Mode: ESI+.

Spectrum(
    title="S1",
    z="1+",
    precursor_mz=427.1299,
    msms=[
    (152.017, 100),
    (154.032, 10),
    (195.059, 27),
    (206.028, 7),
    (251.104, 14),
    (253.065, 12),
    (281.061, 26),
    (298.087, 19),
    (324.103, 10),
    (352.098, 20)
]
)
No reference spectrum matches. No confident formula. Losses from the precursor: C2H5NO2 to 352.098, C5H7NO3 to 298.087. It comes off at 2.1 min.

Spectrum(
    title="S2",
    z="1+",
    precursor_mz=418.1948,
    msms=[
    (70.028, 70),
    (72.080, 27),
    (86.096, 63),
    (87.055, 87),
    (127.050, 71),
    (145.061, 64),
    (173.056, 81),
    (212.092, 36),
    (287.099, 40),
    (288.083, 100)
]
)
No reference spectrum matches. Formula candidates: C19H29N3NaO6+ 0.10. By mass alone: 173.056 C6H9N2O4+, 145.061 C5H9N2O3+, 127.050 C5H7N2O2+, 87.055 C3H7N2O+, 86.096 C5H12N+, 72.080 C4H10N+, 70.028 C3H4NO+. It comes off at 2.1 min.

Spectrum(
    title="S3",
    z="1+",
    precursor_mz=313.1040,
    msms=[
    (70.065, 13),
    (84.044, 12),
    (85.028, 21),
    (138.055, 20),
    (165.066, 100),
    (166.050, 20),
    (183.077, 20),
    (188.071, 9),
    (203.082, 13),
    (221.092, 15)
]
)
Likely formula C13H16N2O7 ([M+H]+, ion C13H17N2O7+). Likely class: Carboxylic acids and derivatives. Confidence 0.74. It comes off at 2.1 min.
Peak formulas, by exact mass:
  m/z 221.092 C11H13N2O3+ (loss of C2H4O4)
  m/z 203.082 C11H11N2O2+
  m/z 188.071 C11H10NO2+
  m/z 183.077 C8H11N2O3+
  m/z 166.050 C8H8NO3+
  m/z 165.066 C8H9N2O2+
  m/z 138.055 C7H8NO2+
  m/z 85.028 C4H5O2+
  m/z 84.044 C4H6NO+
  m/z 70.065 C4H8N+

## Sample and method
Source: Burkholderia
Mass spectrometer: Orbitrap ID-X
Preparation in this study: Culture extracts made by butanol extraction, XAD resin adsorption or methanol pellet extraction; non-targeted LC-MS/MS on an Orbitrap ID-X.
Medium: M20
Method: Orbitrap ID-X LC-MS/MS
Extract: methanol pellet extraction
Project: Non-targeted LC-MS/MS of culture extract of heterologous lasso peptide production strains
